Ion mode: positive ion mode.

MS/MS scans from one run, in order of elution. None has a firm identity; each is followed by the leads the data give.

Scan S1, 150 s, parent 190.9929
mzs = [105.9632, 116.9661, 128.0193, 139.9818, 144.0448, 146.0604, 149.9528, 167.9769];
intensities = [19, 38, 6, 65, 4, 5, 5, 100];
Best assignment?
Reads as inorganic or metal-containing ion.

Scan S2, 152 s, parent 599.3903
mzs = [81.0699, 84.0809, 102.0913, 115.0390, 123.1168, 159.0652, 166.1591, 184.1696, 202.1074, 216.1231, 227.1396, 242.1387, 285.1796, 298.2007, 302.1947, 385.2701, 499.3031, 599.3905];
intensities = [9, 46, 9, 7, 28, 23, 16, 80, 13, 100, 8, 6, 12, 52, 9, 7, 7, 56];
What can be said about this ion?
Tentative composition C31H55N2O9+.
Peak assignments: 599.3905 = C31H55N2O9+ (precursor); 499.3031 = C25H43N2O8+ (loss of C6H12O); 385.2701 = C20H37N2O5+; 298.2007 = C16H28NO4+; 242.1387 = C12H20NO4+; 227.1396 = C11H19N2O3+; 216.1231 = C10H18NO4+; 202.1074 = C9H16NO4+; 184.1696 = C11H22NO+; 166.1591 = C11H20N+; 159.0652 = C7H11O4+; 123.1168 = C9H15+; 115.0390 = C5H7O3+; 102.0913 = C5H12NO+; 84.0809 = C5H10N+; 81.0699 = C6H9+

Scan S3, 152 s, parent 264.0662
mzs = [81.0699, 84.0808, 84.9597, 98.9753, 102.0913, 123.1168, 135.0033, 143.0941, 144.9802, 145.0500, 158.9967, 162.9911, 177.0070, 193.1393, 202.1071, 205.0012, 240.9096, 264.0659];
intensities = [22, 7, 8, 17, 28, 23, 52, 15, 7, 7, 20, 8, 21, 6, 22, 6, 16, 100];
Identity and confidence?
Low-mass fragments fit 102.0913 C5H12NO+, 84.0808 C5H10N+, 81.0699 C6H9+. Formula: undetermined. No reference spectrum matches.

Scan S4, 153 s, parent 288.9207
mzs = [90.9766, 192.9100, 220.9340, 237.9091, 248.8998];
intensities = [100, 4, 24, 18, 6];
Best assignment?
Reads as inorganic or metal-containing ion.

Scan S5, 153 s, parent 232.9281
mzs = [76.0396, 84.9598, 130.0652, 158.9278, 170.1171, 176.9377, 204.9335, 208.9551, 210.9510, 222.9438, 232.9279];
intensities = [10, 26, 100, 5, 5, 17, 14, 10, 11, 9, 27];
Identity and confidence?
Reads as inorganic or metal-containing ion.

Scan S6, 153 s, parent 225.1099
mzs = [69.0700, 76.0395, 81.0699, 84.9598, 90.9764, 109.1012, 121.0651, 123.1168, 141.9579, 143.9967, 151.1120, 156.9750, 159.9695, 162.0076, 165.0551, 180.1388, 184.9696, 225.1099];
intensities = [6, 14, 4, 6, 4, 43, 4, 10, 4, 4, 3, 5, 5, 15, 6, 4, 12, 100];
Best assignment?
Composition C10H18NaO4+; not identified further. Another ion of the same compound would help confirm this.

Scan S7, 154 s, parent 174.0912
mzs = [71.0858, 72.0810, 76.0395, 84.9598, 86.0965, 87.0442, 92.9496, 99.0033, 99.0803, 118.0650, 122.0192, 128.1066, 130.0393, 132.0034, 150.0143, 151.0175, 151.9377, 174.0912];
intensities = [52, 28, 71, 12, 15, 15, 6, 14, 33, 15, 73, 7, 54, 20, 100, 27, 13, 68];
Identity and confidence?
Low-mass fragments fit 130.0393 C7H4N3+, 118.0650 C8H8N+. Formula: undetermined. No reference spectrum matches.

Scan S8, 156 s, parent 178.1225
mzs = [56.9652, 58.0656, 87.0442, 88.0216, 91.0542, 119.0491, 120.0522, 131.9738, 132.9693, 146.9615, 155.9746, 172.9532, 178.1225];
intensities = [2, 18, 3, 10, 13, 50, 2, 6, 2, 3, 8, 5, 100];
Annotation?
Composition C11H16NO+; not identified further. A better scan would help confirm this.
Peak assignments: 178.1225 = C11H16NO+ (precursor); 119.0491 = C8H7O+ (loss of C3H9N); 91.0542 = C7H7+ (loss of C4H9NO); 58.0656 = C3H8N+ (loss of C8H8O)
Possible structures for C11H16NO [M]+ (probability): (2-formylphenyl)methyl-trimethylazanium, C[N+](C)(C)Cc1ccccc1C=O: 30%; (3-formylphenyl)methyl-trimethylazanium, C[N+](C)(C)Cc1cccc(C=O)c1: 25%; trimethyl(phenacyl)azanium, C[N+](C)(C)CC(=O)c1ccccc1: 9%; (4-formylphenyl)methyl-trimethylazanium, C[N+](C)(C)Cc1ccc(C=O)cc1: 7%; not listed: 29%
